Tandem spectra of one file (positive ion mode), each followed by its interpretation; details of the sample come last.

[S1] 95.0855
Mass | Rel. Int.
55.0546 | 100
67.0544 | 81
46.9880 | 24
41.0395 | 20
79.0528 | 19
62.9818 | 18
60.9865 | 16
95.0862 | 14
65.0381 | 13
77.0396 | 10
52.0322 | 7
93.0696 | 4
Ion formula probably C7H11+. May be an in-source fragment.
Assigned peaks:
  55.0546 = C4H7+ loss of C3H4
  65.0381 = C5H5+ loss of C2H6
  67.0544 = C5H7+ loss of C2H4
  95.0862 = C7H11+ (precursor)

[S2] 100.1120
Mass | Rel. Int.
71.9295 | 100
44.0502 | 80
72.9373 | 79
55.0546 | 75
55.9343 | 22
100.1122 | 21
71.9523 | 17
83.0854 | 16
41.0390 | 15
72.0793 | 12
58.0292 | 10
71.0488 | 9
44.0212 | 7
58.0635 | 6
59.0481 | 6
C6H14N+; most likely C6H13N as [M+H]+. No structure assigned.

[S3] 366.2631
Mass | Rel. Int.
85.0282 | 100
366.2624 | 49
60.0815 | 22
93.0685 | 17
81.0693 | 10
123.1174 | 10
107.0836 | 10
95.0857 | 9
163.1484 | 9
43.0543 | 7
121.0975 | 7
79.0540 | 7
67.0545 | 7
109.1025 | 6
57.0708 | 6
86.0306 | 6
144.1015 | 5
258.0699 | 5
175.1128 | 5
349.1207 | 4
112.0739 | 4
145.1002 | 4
Tentatively the lipid CAR 14:3 (C21H35NO4, [M+H]+). This scan alone may not settle the call.
Assigned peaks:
  43.0543 = C3H7+
  60.0815 = C3H10N+
  67.0545 = C5H7+
  79.0540 = C6H7+
  81.0693 = C6H9+
  85.0282 = C4H5O2+
  95.0857 = C7H11+
  123.1174 = C9H15+
  144.1015 = C7H14NO2+
  145.1002 = C11H13+
  163.1484 = C12H19+
  366.2624 = C21H36NO4+ (precursor)

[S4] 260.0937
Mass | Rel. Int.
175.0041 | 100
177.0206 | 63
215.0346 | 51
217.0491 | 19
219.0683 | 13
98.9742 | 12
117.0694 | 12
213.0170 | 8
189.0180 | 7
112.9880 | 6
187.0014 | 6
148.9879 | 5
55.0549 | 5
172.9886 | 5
Reads as metal adduct ion.

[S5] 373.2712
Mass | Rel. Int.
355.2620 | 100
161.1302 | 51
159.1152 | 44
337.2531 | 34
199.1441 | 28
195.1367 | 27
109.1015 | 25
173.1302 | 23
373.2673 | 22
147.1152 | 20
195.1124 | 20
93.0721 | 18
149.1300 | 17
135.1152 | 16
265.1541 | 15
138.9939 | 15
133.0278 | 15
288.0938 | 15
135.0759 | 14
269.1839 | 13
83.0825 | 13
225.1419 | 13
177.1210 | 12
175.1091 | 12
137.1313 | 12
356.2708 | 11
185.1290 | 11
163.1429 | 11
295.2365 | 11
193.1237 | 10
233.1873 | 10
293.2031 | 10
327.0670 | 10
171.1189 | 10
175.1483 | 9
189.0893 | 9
Fragments with one fitting formula: 109.1015 C8H13+. No confident formula. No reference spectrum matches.

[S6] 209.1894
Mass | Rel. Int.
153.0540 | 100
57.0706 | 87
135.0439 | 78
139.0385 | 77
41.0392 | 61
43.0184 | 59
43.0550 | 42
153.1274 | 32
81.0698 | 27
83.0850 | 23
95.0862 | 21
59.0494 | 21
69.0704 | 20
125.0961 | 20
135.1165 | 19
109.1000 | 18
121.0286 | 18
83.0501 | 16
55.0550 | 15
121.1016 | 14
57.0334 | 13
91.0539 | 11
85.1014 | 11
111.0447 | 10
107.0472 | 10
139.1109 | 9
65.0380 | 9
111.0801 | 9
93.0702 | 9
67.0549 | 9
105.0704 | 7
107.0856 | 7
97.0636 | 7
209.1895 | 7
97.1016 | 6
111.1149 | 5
Ion formula probably C14H25O+. The call may need more than this one scan.
Assigned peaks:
  41.0392 = C3H5+
  43.0184 = C2H3O+
  43.0550 = C3H7+
  55.0550 = C4H7+
  57.0334 = C3H5O+
  57.0706 = C4H9+
  59.0494 = C3H7O+
  65.0380 = C5H5+
  67.0549 = C5H7+
  69.0704 = C5H9+
  81.0698 = C6H9+
  83.0850 = C6H11+
  85.1014 = C6H13+
  91.0539 = C7H7+
  93.0702 = C7H9+
  95.0862 = C7H11+
  97.1016 = C7H13+
  105.0704 = C8H9+
  107.0856 = C8H11+
  109.1000 = C8H13+
  111.0801 = C7H11O+ loss of C7H14
  121.1016 = C9H13+ loss of C5H12O
  125.0961 = C8H13O+ loss of C6H12
  135.1165 = C10H15+ loss of C4H10O
  139.1109 = C9H15O+ loss of C5H10
  153.1274 = C10H17O+ loss of C4H8
  209.1895 = C14H25O+ (precursor)

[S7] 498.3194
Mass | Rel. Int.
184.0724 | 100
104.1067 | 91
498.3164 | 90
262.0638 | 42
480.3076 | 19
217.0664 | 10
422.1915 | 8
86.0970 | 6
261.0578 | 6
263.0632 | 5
Tentatively the lipid LPC 15:0;O (C23H48NO8P, [M+H]+).
Assigned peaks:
  86.0970 = C5H12N+
  104.1067 = C5H14NO+
  184.0724 = C5H15NO4P+
  480.3076 = C23H47NO7P+ loss of H2O
  498.3164 = C23H49NO8P+ (precursor)

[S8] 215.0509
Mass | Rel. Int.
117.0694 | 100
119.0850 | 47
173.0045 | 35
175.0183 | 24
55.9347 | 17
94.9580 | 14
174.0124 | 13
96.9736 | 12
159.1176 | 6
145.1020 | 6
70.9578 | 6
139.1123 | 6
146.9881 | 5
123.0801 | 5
Reads as iron adduct ion (FeC12H15+).

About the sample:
Organism: Homo sapiens
Acquired on: 6545 Q-TOF LC/MS
Study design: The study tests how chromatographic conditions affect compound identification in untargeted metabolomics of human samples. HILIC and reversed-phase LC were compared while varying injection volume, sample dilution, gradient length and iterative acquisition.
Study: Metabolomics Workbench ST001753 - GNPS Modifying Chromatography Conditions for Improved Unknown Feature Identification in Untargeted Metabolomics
